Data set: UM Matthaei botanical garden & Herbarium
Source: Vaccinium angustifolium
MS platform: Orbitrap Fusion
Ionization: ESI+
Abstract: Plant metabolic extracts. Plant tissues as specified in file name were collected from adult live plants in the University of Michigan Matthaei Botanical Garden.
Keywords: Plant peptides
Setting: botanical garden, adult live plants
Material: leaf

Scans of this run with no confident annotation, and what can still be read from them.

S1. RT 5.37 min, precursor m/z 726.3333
weak [0-10%]: 133.1013 [C10H13+] / 193.1586 [C13H21O+] / 379.1018 [C18H19O9+]
medium [10-30%]: 337.0912 [C16H17O8+]
very strong [70-100%]: 163.0388 [C9H7O3+] / 175.1480 [C13H19+]
Best ion formula, uncertain: C35H52NO15+. Another ion of the same compound would help confirm this. Estimated probability 0.59.

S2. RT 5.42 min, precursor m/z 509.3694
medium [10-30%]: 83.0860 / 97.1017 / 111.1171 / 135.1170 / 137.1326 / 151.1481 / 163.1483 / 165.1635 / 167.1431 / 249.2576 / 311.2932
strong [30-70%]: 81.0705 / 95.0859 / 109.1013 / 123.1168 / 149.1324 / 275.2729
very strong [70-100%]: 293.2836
Small ions: 165.1635 C12H21+, 163.1483 C12H19+, 151.1481 C11H19+, 149.1324 C11H17+, 137.1326 C10H17+, 135.1170 C10H15+, 123.1168 C9H15+, 111.1171 C8H15+, 109.1013 C8H13+, 97.1017 C7H13+, 95.0859 C7H11+, 83.0860 C6H11+, 81.0705 C6H9+. Tentative formulas, best first: C27H49N4O5+ 0.16. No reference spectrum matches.

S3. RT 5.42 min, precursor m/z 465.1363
weak [0-10%]: 85.0289 [C4H5O2+] / 217.0831
medium [10-30%]: 421.1473 / 465.1364 [C22H25O11+ (precursor)]
very strong [70-100%]: 303.0495 [C15H11O7+ loss of C7H14O4]
Best ion formula, uncertain: C22H25O11+. A better scan would help confirm this. Estimated probability 0.70.

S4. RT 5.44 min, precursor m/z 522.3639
weak [0-10%]: 81.0706 [C6H9+] / 123.1171 [C9H15+] / 137.1327 [C10H17+] / 161.1321 [C12H17+] / 175.1478 [C13H19+] / 191.1792 [C14H23+] / 303.9835
medium [10-30%]: 109.1019 [C8H13+] / 193.1587 [C13H21O+] / 211.1694 [C13H23O2+] / 217.1953 [C16H25+] / 297.2420 [C18H33O3+] / 423.2720 / 441.2846 [C24H41O7+ loss of C2H11NO2]
strong [30-70%]: 129.0911 [C7H13O2+] / 243.2109 [C18H27+] / 261.2215 [C18H29O+]
very strong [70-100%]: 279.2318 [C18H31O2+]
Best ion formula, uncertain: C26H52NO9+. Estimated probability 0.51.

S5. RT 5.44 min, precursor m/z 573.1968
weak [0-10%]: 57.0707 [C4H9+] / 67.0549 [C5H7+] / 83.0496 [C5H7O+] / 95.0496 [C6H7O+] / 265.1069 [C14H17O5+]
medium [10-30%]: 99.0081 [C4H3O3+] / 117.0183 [C4H5O4+] / 129.0546 [C6H9O3+] / 139.0388 [C7H7O3+] / 273.0611 [C11H13O8+] / 283.1166 [C14H19O6+]
strong [30-70%]: 111.0443 [C6H7O2+] / 155.0702 [C8H11O3+]
very strong [70-100%]: 329.1227 [C15H21O8+]
Best ion formula, uncertain: C29H33O12+. Estimated probability 0.81.

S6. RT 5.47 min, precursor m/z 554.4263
medium [10-30%]: 81.0704 [C6H9+] / 83.0863 [C6H11+] / 95.0859 [C7H11+] / 109.1011 [C8H13+] / 111.1170 [C8H15+] / 121.0650 [C8H9O+] / 123.1169 [C9H15+] / 125.1322 [C9H17+] / 135.1168 [C10H15+] / 137.1323 [C10H17+] / 149.1323 [C11H17+] / 151.1480 [C11H19+] / 167.1427 [C11H19O+] / 179.1800 [C13H23+] / 193.1945 [C14H25+]
strong [30-70%]: 275.2730 [C20H35+] / 311.2933
very strong [70-100%]: 293.2841 [C20H37O+]
Ion C28H60NO9+, likely [M+NH4]+ of C28H56O9; structure open. Estimated probability 0.78.

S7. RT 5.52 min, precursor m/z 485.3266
medium [10-30%]: 95.0857 [C7H11+] / 145.1016 [C11H13+] / 159.1168 [C12H15+] / 161.1326 [C12H17+] / 185.1322 [C14H17+] / 189.1635 [C14H21+] / 199.1480 [C15H19+] / 221.1538 [C14H21O2+] / 233.1534 [C15H21O2+] / 235.1691 [C15H23O2+] / 247.1705 [C16H23O2+]
strong [30-70%]: 175.1480 [C13H19+] / 187.1483 [C14H19+] / 201.1642 [C15H21+] / 205.1593 [C14H21O+] / 439.3210 [C29H43O3+ loss of CH2O2]
very strong [70-100%]: 317.0839 / 421.3101 [C29H41O2+ loss of CH2O2 + H2O]
Composition C30H45O5+; not identified further. Estimated probability 1.00.

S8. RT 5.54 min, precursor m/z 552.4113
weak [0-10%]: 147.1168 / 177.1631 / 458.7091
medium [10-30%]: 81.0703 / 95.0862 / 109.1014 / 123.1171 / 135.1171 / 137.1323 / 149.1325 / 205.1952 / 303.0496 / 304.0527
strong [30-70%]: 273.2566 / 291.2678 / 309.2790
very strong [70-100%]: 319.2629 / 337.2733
Small ions: 149.1325 C11H17+, 147.1168 C11H15+, 137.1323 C10H17+, 135.1171 C10H15+, 123.1171 C9H15+, 109.1014 C8H13+, 95.0862 C7H11+, 81.0703 C6H9+. Formula: undetermined. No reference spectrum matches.

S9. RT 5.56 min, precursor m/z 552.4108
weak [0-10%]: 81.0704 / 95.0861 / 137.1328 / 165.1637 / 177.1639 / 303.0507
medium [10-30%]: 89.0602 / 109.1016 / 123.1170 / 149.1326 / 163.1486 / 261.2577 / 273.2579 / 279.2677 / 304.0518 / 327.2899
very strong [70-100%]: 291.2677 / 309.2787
Small ions: 165.1637 C12H21+, 163.1486 C12H19+, 149.1326 C11H17+, 137.1328 C10H17+, 123.1170 C9H15+, 109.1016 C8H13+, 95.0861 C7H11+, 89.0602 C4H9O2+, 81.0704 C6H9+. Formula: undetermined. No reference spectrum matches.

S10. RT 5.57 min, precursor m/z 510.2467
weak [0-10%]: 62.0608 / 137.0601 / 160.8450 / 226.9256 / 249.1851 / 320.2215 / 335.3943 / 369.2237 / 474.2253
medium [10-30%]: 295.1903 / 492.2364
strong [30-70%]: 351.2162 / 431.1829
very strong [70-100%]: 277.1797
Losses from the precursor: H2O to 492.2364. Tentative formulas, best first: C27H37NNaO7+ 0.84. Top candidate: [M+Na]+ of C27H37NO7. Assuming C27H37NNaO7+: fragment formulas: 492.2364 C27H35NNaO6+, 295.1903 C17H27O4+, 277.1797 C17H25O3+, 249.1851 C16H25O2+, 137.0601 C8H9O2+, 62.0608 C2H8NO+. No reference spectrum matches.

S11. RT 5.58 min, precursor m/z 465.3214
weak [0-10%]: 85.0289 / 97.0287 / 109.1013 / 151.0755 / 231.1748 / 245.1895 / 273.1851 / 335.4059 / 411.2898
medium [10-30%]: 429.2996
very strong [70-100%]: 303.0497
Composition C27H45O6+; not identified further. A better scan would help confirm this. Much of the strong signal is not assigned to this ion.

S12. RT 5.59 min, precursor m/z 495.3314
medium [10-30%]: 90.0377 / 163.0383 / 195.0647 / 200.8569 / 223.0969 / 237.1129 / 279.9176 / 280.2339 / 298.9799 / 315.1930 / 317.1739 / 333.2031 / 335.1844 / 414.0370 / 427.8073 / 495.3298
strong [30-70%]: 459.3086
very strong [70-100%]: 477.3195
Composition C28H47O7+; not identified further. A better scan would help confirm this.

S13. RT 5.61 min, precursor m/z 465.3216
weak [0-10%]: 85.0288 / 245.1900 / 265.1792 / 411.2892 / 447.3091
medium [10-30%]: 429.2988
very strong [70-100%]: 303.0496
Composition C27H45O6+; not identified further. A better scan would help confirm this. Much of the strong signal is not assigned to this ion.

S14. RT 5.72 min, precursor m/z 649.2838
weak [0-10%]: 61.8944 / 82.9280 / 175.8020 / 201.0371 [C6H10NaO6+] / 287.0537 [C13H12NaO6+] / 335.3728 / 335.4117 / 380.0533 / 409.1465 [C18H26NaO9+] / 423.0708 / 437.1794 / 443.8586 / 451.9863 / 497.1460 / 557.1152
medium [10-30%]: 234.0862 [C11H15NaO4+•] / 365.1197 [C16H22NaO8+]
very strong [70-100%]: 649.2826 [C31H46NaO13+ (precursor)]
Ion C31H46NaO13+, likely [M+Na]+ of C31H46O13; structure open. A better scan would help confirm this. Estimated probability 0.78.

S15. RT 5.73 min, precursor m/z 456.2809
weak [0-10%]: 57.0344 [C3H5O+] / 91.0393 [C3H7O3+] / 109.0280 [C6H5O2+]
medium [10-30%]: 69.0340 [C4H5O+] / 223.0602 [C11H11O5+] / 241.0707 [C11H13O6+] / 259.0815
strong [30-70%]: 73.0291 [C3H5O2+] / 97.0288 [C5H5O2+] / 115.0392 [C5H7O3+] / 127.0391 [C6H7O3+] / 133.0495 [C5H9O4+] / 163.0388 [C9H7O3+] / 163.0597 [C6H11O5+]
very strong [70-100%]: 85.0289 [C4H5O2+] / 145.0495 [C6H9O4+]
Tentatively CCCCCCCCOC1OC(COC2OC(C)C(O)C(O)C2O)C(O)C(O)C1O or a related isomer (C20H38O10, [M+NH4]+). Class: Fatty Acyls. Estimated probability 0.52.

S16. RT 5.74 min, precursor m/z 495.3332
weak [0-10%]: 69.0708 [C5H9+] / 95.0861 [C7H11+] / 109.1011 [C8H13+] / 123.1166 [C9H15+] / 195.0651 [C10H11O4+] / 209.0810 [C11H13O4+] / 237.1118 [C13H17O4+] / 249.1117 [C14H17O4+] / 280.2356 / 307.1913 [C18H27O4+ loss of C10H20O3] / 335.3846
medium [10-30%]: 81.0705 [C6H9+] / 223.0962 [C12H15O4+] / 305.1742 [C18H25O4+ loss of C10H22O3] / 317.1755
strong [30-70%]: 459.3089 [C28H43O5+ loss of 2 H2O]
very strong [70-100%]: 477.3209 [C28H45O6+ loss of H2O] / 495.3315 [C28H47O7+ (precursor)]
Best ion formula, uncertain: C28H47O7+. Estimated probability 0.68.

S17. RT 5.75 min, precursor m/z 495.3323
weak [0-10%]: 81.0706 [C6H9+] / 95.0862 [C7H11+] / 100.9015 / 109.1013 [C8H13+] / 280.2340 / 303.1594 / 307.1902 [C18H27O4+ loss of C10H20O3]
medium [10-30%]: 195.0642 / 223.0968 [C12H15O4+] / 237.1124 [C13H17O4+] / 249.1118 [C14H17O4+] / 305.1743 [C18H25O4+ loss of C10H22O3] / 317.1755 / 335.3815 / 335.4167
strong [30-70%]: 459.3087
very strong [70-100%]: 477.3214 [C28H45O6+ loss of H2O] / 495.3313 [C28H47O7+ (precursor)]
Best ion formula, uncertain: C28H47O7+. Estimated probability 0.68.

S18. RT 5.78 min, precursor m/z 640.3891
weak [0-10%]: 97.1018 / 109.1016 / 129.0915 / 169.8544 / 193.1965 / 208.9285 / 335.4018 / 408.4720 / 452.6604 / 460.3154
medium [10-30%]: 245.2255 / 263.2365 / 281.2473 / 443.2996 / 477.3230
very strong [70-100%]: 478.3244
Best ion formula, uncertain: C30H58NO13+. A better scan would help confirm this.

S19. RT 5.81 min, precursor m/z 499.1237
medium [10-30%]: 319.0809 [C16H15O7+ loss of C9H8O4] / 499.1284 [C25H23O11+ (precursor)]
very strong [70-100%]: 163.0388 [C9H7O3+]
Tentatively Isochlorogenic acid A, O=C(C=Cc1ccc(O)c(O)c1)OC1CC(O)(C(=O)O)CC(OC(=O)C=Cc2ccc(O)c(O)c2)C1O or a related isomer (C25H24O12, [M+H-H2O]+). Estimated probability 0.66.
Chance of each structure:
  Isochlorogenic acid A, O=C(C=Cc1ccc(O)c(O)c1)OC1CC(O)(C(=O)O)CC(OC(=O)C=Cc2ccc(O)c(O)c2)C1O as [M+H-H2O]+ (0.42)
  Cynarin, O=C(C=Cc1ccc(O)c(O)c1)OC1CC(OC(=O)C=Cc2ccc(O)c(O)c2)(C(=O)O)CC(O)C1O as [M+H-H2O]+ (0.11)
  3,4-Dicaffeoyl-1,5-quinolactone, O=C(C=Cc1ccc(O)c(O)c1)OC1CC2(O)CC(OC2=O)C1OC(=O)C=Cc1ccc(O)c(O)c1 as [M+H]+ (0.11)
  3,4-di-O-caffeoylquinic acid, O=C(C=Cc1ccc(O)c(O)c1)OC1CC(O)(C(=O)O)CC(O)C1OC(=O)C=Cc1ccc(O)c(O)c1 as [M+H-H2O]+ (0.10)
  O=C(C=Cc1ccc(O)c(O)c1)OC1C=C(C(=O)O)CC(OC(=O)C=Cc2ccc(O)c(O)c2)C1O as [M+H]+ (0.08)
  none of these (0.18)

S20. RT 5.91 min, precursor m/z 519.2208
weak [0-10%]: 75.9188 / 96.9988 / 167.0543 / 203.0680 [C10H12NaO3+] / 267.0830 / 286.9749 / 299.0604 / 303.0502 / 489.2077
medium [10-30%]: 205.0469 [C9H10NaO4+] / 266.0755 [C11H15NaO6+•]
very strong [70-100%]: 519.2191 [C25H36NaO10+ (precursor)]
Best ion formula, uncertain: C25H36NaO10+. A better scan would help confirm this. Estimated probability 0.84.

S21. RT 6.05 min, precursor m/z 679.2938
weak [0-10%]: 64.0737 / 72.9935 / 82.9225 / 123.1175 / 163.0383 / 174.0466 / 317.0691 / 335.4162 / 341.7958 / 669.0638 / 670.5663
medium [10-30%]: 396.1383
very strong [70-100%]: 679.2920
Best ion formula, uncertain: C32H48NaO14+. A better scan would help confirm this.

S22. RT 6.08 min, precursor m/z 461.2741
weak [0-10%]: 69.0340 [C4H5O+] / 81.0705 [C6H9+] / 109.1012 [C8H13+] / 163.0603 [C6H11O5+] / 163.1119 [C11H15O+] / 205.0704 [C8H13O6+] / 207.1377 [C13H19O2+] / 225.1483 [C13H21O3+]
medium [10-30%]: 97.0288 [C5H5O2+] / 121.1012 [C9H13+] / 123.0807 [C8H11O+] / 187.0597 [C8H11O5+]
strong [30-70%]: 127.0389 [C6H7O3+] / 145.0496 [C6H9O4+] / 299.2214 [C17H31O4+ loss of C6H10O5]
very strong [70-100%]: 85.0289 [C4H5O2+] / 139.1117 [C9H15O+] / 195.1742 [C13H23O+]
Best ion formula, uncertain: C23H41O9+. Estimated probability 0.76.

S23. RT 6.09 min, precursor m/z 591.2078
weak [0-10%]: 136.0470 / 139.0387 [C7H7O3+] / 147.0439 [C9H7O2+] / 182.0529 / 195.1018 [C11H15O3+] / 297.0763 [C17H13O5+] / 298.0797
medium [10-30%]: 135.0440 [C8H7O2+] / 181.0494 [C9H9O4+] / 237.1117 [C13H17O4+] / 238.1156 / 400.1466
strong [30-70%]: 164.0422
very strong [70-100%]: 163.0388 [C9H7O3+]
Best ion formula, uncertain: C29H35O13+. Estimated probability 0.78.

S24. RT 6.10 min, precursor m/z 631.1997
weak [0-10%]: 82.9246 / 341.0266 [C15H10NaO8+] / 359.8544
medium [10-30%]: 185.0417 [C6H10NaO5+] / 503.0755
strong [30-70%]: 313.1619 [C14H26NaO6+]
very strong [70-100%]: 631.1993 [C29H36NaO14+ (precursor)]
Best ion formula, uncertain: C29H36NaO14+. Estimated probability 0.68.

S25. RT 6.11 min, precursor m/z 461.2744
weak [0-10%]: 69.0344 [C4H5O+] / 91.0394 [C3H7O3+] / 123.0804 [C8H11O+] / 163.1112 [C11H15O+] / 187.0593 / 207.1378 [C13H19O2+] / 225.1479 [C13H21O3+] / 243.1584 [C13H23O4+]
medium [10-30%]: 97.0288 [C5H5O2+] / 121.1010 [C9H13+] / 163.0596 [C6H11O5+] / 461.2780 [C23H41O9+ (precursor)]
strong [30-70%]: 127.0390 [C6H7O3+] / 145.0495 [C6H9O4+] / 299.2214 [C17H31O4+ loss of C6H10O5]
very strong [70-100%]: 85.0289 [C4H5O2+] / 139.1117 [C9H15O+] / 195.1741 [C13H23O+]
Best ion formula, uncertain: C23H41O9+. Estimated probability 0.76.
